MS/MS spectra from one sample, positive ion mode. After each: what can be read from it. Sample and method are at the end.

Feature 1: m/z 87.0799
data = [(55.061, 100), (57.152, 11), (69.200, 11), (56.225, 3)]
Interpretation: Tentative composition C5H11O+. This scan alone may not settle the call. Some main peaks are unassigned, so the spectrum may be mixed. RT 13.2 min.

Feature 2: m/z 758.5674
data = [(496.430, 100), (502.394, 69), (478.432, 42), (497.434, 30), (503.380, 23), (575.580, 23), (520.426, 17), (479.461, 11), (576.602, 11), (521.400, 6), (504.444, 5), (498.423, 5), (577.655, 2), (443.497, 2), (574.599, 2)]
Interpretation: Probably PC 34:2, C42H80NO8P, as [M+H]+. This scan alone may not settle the call. RT 13.2 min.
Fragment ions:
- 504.444: C32H58NO3+
- 575.580: C39H75O2+

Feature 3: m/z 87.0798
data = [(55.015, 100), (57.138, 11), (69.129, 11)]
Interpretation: Tentative composition C5H11O+. This scan alone may not settle the call. Some main peaks are unassigned, so the spectrum may be mixed. RT 13.2 min.

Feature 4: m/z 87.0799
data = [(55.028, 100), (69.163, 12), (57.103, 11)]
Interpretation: The ion is C5H11O+. This scan alone may not settle the call. Some main peaks are unassigned, so the spectrum may be mixed. RT 13.3 min.

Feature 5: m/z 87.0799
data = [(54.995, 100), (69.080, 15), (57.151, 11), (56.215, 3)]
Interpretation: The ion is C5H11O+. This scan alone may not settle the call. Some main peaks are unassigned, so the spectrum may be mixed. RT 13.3 min.

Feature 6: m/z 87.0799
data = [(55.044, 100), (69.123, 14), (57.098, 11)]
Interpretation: The ion is C5H11O+. This scan alone may not settle the call. Some main peaks are unassigned, so the spectrum may be mixed. RT 13.3 min.

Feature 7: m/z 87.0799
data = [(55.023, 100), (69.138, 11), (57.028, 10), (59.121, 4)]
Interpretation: Tentative composition C5H11O+. This scan alone may not settle the call. Some main peaks are unassigned, so the spectrum may be mixed. RT 13.3 min.

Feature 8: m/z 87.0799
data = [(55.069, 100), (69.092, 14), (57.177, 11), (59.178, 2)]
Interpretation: The ion is C5H11O+. This scan alone may not settle the call. Some main peaks are unassigned, so the spectrum may be mixed. RT 13.4 min.

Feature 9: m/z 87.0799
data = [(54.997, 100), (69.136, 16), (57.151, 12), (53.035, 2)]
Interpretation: Tentative composition C5H11O+. This scan alone may not settle the call. Some main peaks are unassigned, so the spectrum may be mixed. RT 13.4 min.

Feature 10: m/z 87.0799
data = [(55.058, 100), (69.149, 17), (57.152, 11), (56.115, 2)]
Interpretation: The ion is C5H11O+. This scan alone may not settle the call. Some main peaks are unassigned, so the spectrum may be mixed. RT 13.4 min.

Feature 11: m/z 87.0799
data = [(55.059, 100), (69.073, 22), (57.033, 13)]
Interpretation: Tentative composition C5H11O+. Some main peaks are unassigned, so the spectrum may be mixed. RT 13.5 min.

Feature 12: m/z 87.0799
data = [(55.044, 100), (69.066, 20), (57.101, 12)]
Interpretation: Tentative composition C5H11O+. Some main peaks are unassigned, so the spectrum may be mixed. RT 13.5 min.

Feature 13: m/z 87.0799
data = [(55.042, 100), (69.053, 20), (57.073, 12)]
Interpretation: Tentative composition C5H11O+. This scan alone may not settle the call. Some main peaks are unassigned, so the spectrum may be mixed. RT 13.5 min.

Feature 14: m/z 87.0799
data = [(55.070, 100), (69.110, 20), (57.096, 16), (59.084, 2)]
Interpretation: The ion is C5H11O+. This scan alone may not settle the call. Some main peaks are unassigned, so the spectrum may be mixed. RT 13.5 min.

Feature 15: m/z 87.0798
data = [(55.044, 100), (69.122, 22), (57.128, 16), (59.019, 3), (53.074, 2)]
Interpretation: Tentative composition C5H11O+. This scan alone may not settle the call. Some main peaks are unassigned, so the spectrum may be mixed. RT 13.5 min.

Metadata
Sample origin: Homo sapiens
Mass spectrometer: LTQ Orbitrap Velos (Thermo Scientific)
Sample: material: maternal plasma
Data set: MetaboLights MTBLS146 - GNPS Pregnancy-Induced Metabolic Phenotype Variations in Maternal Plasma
Keywords: Homo sapiens
Accession: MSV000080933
